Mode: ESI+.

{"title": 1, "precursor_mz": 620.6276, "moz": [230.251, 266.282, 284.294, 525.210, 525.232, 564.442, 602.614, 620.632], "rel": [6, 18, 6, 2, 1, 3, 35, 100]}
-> Tentative composition C41H82NO2+. A better scan would help confirm this. Elutes at 533 s.

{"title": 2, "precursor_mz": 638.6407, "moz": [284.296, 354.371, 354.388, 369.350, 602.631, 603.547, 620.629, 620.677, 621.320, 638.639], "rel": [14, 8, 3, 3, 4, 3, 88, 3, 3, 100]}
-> Ion formula C41H84NO3+; adduct and structure open. A better scan would help confirm this. Elutes at 533 s.

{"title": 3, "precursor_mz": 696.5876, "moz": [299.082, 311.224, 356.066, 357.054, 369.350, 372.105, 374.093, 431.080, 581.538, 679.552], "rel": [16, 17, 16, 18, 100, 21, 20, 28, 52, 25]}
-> Ion formula C45H78NO4+; adduct and structure open. A better scan would help confirm this. Elutes at 534 s.

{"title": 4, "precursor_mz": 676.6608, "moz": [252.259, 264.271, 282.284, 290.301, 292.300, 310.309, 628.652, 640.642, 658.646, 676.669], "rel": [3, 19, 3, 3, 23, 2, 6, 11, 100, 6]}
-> Tentatively the lipid Cer 44:2;O2 (C44H85NO3, [M+H]+). Estimated probability 0.57. Elutes at 538 s.
Peak assignments: 292.300 C20H38N+; 640.642 C44H82NO+; 658.646 C44H84NO2+

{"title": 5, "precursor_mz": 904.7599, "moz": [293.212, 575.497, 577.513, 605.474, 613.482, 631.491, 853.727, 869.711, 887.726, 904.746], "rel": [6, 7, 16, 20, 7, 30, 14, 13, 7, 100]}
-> Tentative composition C55H102NO8+. Elutes at 540 s.

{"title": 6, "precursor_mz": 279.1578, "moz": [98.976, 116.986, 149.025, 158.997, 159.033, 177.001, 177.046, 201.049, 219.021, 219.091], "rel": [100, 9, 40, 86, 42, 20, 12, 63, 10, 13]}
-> Probably not a sample metabolite as such: calcium adduct ion, CaC10H27N2O4+. Estimated probability 0.73. Elutes at 543 s.

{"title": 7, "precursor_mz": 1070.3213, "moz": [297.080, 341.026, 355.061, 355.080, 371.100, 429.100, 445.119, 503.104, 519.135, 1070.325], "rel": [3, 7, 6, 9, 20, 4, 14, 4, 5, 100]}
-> Reads as siloxane background ion. A better scan would help confirm this. Estimated probability 0.93. Elutes at 544 s.

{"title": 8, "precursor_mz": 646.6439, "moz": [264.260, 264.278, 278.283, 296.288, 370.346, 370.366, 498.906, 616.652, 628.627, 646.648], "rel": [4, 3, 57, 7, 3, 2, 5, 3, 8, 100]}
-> Tentatively the lipid Cer 43:1;O2 (C43H85NO3, [M+H-H2O]+). Estimated probability 0.52. Elutes at 545 s.
Peak assignments: 278.283 C19H36N+; 646.648 C43H84NO2+ (precursor)

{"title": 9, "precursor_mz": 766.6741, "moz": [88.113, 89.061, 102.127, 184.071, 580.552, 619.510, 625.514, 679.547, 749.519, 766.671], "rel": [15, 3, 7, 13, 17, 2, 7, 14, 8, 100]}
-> Small ions: 102.127 C6H16N+, 89.061 C4H9O2+. Commonly read as 89.061 (polyethylene glycol unit), though other structures fit. No formula scored well. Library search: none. Elutes at 546 s.

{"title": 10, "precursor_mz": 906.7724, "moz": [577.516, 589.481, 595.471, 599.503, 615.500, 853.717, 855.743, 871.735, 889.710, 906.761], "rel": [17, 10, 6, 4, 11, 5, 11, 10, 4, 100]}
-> Tentative composition C55H104NO8+. Elutes at 557 s.

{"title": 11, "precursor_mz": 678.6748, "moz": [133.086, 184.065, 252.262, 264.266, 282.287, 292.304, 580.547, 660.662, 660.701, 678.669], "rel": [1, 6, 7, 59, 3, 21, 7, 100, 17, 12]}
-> Tentative composition C44H88NO3+. Another ion of the same compound would help confirm this. Estimated probability 0.69. Elutes at 561 s.
Peak assignments: 660.662 C44H86NO2+; 678.669 C44H88NO3+ (precursor)

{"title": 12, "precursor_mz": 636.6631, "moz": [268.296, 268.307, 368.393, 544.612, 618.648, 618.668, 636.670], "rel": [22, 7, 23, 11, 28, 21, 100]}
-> Ion formula C42H86NO2+; adduct and structure open. A better scan would help confirm this. Elutes at 563 s.

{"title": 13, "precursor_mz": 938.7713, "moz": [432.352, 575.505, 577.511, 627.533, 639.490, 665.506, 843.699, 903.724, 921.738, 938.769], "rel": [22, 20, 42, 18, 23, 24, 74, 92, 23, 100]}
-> Tentative composition C59H104NO7+. A better scan would help confirm this. Elutes at 567 s.

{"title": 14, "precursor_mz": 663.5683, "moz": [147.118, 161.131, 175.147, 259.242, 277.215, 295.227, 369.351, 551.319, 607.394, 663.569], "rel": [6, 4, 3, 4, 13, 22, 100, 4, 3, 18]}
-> Likely formula C45H74O3 ([M+H]+, ion C45H75O3+). Class: Steroids and steroid derivatives. Estimated probability 0.99. Elutes at 571 s.
Structure candidates for C45H74O3 [M+H]+, most likely first: CCCCCc1oc(CCCCCCC(=O)OC2CCC3(C)C(=CCC4C3CCC3(C)C(C(C)CCCC(C)C)CCC43)C2)c(C)c1C: 0.14; not listed: 0.86
Peak assignments: 147.118 C11H15+; 161.131 C12H17+; 259.242 C19H31+; 277.215 C18H29O2+; 295.227 C18H31O3+; 369.351 C27H45+; 663.569 C45H75O3+ (precursor)

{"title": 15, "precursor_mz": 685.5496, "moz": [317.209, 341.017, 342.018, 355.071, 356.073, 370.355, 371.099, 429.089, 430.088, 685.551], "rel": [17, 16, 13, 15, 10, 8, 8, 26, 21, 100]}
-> Tentative composition C45H74NaO3+. A better scan would help confirm this. Elutes at 571 s.

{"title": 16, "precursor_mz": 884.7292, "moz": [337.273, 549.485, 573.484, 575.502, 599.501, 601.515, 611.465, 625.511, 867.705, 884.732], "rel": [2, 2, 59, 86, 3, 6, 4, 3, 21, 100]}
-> Tentative composition C55H98NO7+. Elutes at 575 s.
Peak assignments: 573.484 C37H65O4+; 575.502 C37H67O4+; 601.515 C39H69O4+; 611.465 C39H63O5+; 867.705 C55H95O7+; 884.732 C55H98NO7+ (precursor)

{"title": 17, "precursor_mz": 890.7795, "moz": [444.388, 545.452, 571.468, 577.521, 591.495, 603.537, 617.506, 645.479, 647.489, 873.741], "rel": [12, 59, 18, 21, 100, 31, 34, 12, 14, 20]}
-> Likely formula C55H100O7 ([M+NH4]+, ion C55H104NO7+). Elutes at 579 s.

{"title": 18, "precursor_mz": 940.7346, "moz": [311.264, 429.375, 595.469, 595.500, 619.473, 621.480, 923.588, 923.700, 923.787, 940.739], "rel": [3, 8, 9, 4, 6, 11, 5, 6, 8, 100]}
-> Tentative composition C61H98NO6+. Class: Glycerolipids. Estimated probability 0.85. Elutes at 580 s.
Peak assignments: 429.375 C29H49O2+; 595.469 C39H63O4+; 595.500 C39H65NO3+•; 619.473 C41H63O4+; 621.480 C40H63NO4+•; 940.739 C61H98NO6+ (precursor)

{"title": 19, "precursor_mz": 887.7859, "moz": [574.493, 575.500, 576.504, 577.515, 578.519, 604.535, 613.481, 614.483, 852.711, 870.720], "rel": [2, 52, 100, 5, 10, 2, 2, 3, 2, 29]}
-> Ion formula C56H104NO6+; adduct and structure open. What was isolated is the M+1 isotope of that ion. Elutes at 587 s.

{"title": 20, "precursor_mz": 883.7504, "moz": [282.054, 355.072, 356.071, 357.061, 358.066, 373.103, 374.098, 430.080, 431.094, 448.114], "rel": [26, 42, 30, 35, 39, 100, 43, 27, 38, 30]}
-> Tentative composition C55H99N2O6+. Another ion of the same compound would help confirm this. Elutes at 590 s.

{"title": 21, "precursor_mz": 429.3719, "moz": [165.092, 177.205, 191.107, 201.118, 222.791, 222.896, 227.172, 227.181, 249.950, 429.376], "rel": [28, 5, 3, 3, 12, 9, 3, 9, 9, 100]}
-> Tentative composition C29H49O2+. Elutes at 591 s.

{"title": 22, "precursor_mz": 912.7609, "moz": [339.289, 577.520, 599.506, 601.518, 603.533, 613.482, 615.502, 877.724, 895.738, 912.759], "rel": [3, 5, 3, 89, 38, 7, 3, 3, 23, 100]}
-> Tentative composition C57H102NO7+. Elutes at 592 s.
Peak assignments: 577.520 C37H69O4+; 601.518 C39H69O4+; 603.533 C39H71O4+; 613.482 C39H65O5+; 895.738 C57H99O7+; 912.759 C57H102NO7+ (precursor)

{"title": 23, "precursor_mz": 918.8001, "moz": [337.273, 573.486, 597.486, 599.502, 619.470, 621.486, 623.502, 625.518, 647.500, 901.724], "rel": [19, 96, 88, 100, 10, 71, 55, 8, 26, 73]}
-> Tentative composition C57H108NO7+. Elutes at 593 s.

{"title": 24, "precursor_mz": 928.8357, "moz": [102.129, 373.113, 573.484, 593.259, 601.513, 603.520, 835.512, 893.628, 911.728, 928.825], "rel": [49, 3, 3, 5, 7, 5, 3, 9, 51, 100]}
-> Tentative composition C59H110NO6+. A better scan would help confirm this. Elutes at 600 s.

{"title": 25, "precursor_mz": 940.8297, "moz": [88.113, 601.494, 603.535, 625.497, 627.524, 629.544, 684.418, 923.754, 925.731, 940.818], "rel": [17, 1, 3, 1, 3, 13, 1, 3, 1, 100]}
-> Ion formula C60H110NO6+; adduct and structure open. A better scan would help confirm this. Elutes at 605 s.

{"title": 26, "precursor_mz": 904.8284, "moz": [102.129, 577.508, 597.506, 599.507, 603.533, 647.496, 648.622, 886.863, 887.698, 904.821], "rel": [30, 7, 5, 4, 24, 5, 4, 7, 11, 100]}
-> Tentative composition C57H110NO6+. Class: Glycerolipids. Estimated probability 0.80. Elutes at 612 s.
Peak assignments: 577.508 C36H67NO4+•; 597.506 C36H69O6+; 603.533 C39H71O4+

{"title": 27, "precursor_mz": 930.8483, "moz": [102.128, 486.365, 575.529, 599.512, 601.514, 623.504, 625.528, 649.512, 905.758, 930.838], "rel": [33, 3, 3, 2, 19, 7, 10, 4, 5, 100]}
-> Tentative composition C59H112NO6+. Class: Glycerolipids. Estimated probability 0.87. Elutes at 615 s.

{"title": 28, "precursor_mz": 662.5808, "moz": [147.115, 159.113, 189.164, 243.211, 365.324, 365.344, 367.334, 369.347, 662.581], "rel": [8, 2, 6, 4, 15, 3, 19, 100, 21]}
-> Tentative composition C45H76NO2+. A better scan would help confirm this. Much of the strong signal is not assigned to this ion. Elutes at 624 s.

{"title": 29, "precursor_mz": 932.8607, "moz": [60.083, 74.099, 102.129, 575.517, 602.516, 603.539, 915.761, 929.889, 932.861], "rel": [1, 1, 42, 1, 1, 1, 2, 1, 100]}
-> Ion formula C59H114NO6+; adduct and structure open. A better scan would help confirm this. Elutes at 626 s.

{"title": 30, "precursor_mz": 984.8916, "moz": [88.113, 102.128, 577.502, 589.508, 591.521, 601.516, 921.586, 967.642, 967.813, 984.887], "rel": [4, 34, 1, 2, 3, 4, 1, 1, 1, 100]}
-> Small ions: 102.128 C6H16N+, 88.113 C5H14N+. No formula scored well. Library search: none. Elutes at 634 s.

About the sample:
Run type: pooled QC
Title: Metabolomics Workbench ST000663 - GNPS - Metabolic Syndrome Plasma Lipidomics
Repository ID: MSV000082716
